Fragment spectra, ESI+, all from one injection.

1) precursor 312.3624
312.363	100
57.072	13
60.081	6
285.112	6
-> Ion formula probably C21H46N+. A better scan would help confirm this. RT 1.9 min.

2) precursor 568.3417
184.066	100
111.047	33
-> Composition C30H51NO7P+; not identified further. A better scan would help confirm this. RT 1.9 min.

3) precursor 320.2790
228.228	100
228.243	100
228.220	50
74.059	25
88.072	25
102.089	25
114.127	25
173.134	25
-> By mass alone: 114.127 C7H16N+, 74.059 C3H8NO+. RT 2.0 min.

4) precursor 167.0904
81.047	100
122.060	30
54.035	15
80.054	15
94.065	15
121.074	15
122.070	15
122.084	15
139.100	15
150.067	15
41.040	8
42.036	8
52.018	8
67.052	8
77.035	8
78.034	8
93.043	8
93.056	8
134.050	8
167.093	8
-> Losses from the precursor: CH3NO to 122.070. By mass alone: 54.035 C3H4N+, 52.018 C3H2N+, 41.040 C3H5+. RT 2.0 min.

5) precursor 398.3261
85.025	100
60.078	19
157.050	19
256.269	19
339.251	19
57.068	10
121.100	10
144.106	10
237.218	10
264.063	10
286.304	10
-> Composition C23H44NO4+; not identified further. A better scan would help confirm this. Some main peaks are unassigned, so the spectrum may be mixed. RT 2.0 min.

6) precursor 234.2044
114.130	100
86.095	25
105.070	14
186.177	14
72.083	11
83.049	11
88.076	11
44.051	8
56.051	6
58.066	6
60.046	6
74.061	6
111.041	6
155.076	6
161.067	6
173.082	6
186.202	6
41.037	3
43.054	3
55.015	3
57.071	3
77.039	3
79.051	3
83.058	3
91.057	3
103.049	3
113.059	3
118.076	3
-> Composition C12H28NO3+; not identified further. A better scan would help confirm this. Some main peaks are unassigned, so the spectrum may be mixed. The spectrum may be mixed. RT 2.0 min.

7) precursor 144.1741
55.017	100
57.069	100	C4H9+
-> Composition C9H22N+; not identified further. Likely class: Organonitrogen compounds. A better scan would help confirm this. The spectrum may be mixed. RT 2.0 min.

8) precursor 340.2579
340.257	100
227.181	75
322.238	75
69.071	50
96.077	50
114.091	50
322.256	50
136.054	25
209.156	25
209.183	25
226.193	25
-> Composition C18H34N3O3+; not identified further. A better scan would help confirm this. The spectrum may be mixed. RT 2.0 min.

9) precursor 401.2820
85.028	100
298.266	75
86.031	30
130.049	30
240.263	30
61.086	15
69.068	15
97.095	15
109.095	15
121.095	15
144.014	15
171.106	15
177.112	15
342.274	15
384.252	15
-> By mass alone: 121.095 C4H13N2O2+, 69.068 C5H9+. Candidate ion formulas, none certain: C21H41N2O3S+ 0.19; C24H37N2O3+ 0.11. RT 2.0 min.

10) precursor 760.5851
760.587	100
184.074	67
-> Ion C42H83NO8P+, likely [M+H]+ of C42H82NO8P; structure open. RT 2.0 min.

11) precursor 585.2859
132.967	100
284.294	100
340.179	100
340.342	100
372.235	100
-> Composition C24H50KO13+; not identified further. Another ion of the same compound would help confirm this. The spectrum may be mixed. RT 2.0 min.

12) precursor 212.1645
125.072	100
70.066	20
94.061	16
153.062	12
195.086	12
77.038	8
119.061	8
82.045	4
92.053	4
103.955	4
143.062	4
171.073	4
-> Ion formula probably C12H22NO2+. Another ion of the same compound would help confirm this. Some main peaks are unassigned, so the spectrum may be mixed. The spectrum may be mixed. RT 2.1 min.

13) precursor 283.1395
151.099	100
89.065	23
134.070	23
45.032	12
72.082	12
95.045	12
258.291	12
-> Losses from the precursor: C5H8O4 to 151.099. By mass alone: 72.082 C4H10N+, 45.032 C2H5O+. Candidate ion formulas, none certain: C12H19N4O4+ 0.30. The spectrum may be mixed. RT 2.1 min.

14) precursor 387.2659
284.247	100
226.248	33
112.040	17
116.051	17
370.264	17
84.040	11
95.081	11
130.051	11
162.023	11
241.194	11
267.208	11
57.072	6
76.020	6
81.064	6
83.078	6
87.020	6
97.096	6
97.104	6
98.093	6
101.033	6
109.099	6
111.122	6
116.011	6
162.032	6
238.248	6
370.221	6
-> By mass alone: 112.040 C5H6NO2+, 101.033 C3H5N2O2+. RT 2.1 min.

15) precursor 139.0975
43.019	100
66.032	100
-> Ion formula probably C6H11N4+. A better scan would help confirm this. Some main peaks are unassigned, so the spectrum may be mixed. RT 2.1 min.

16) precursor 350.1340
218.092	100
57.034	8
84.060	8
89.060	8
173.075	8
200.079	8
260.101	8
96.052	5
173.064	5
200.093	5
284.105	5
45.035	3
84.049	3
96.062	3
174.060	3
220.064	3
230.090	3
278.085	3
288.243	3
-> Losses from the precursor: C5H8O4 to 218.092. By mass alone: 89.060 C4H9O2+, 57.034 C3H5O+. RT 2.1 min.

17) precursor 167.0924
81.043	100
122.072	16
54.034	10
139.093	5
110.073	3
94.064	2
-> Ion formula probably C7H11N4O+. A better scan would help confirm this. Some main peaks are unassigned, so the spectrum may be mixed. RT 2.1 min.

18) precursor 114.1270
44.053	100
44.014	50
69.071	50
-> Ion formula probably C7H16N+. Some main peaks are unassigned, so the spectrum may be mixed. The spectrum may be mixed. RT 2.1 min.

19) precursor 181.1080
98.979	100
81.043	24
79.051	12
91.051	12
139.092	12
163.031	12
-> Ion formula probably C8H13N4O+. Another ion of the same compound would help confirm this. Some main peaks are unassigned, so the spectrum may be mixed. RT 2.1 min.

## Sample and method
Organism: Homo sapiens
Acquired on: ABI Sciex 6600 TripleTOF
Sample: strain: PLC/PRF/5 (PLC) hepatocellular carcinoma cell line; material: Cultured cells; genotype: wild type; chromatography: HILIC; ACQUITY UPLC BEH Amide (100 x 2.1mm,1.7um)
Data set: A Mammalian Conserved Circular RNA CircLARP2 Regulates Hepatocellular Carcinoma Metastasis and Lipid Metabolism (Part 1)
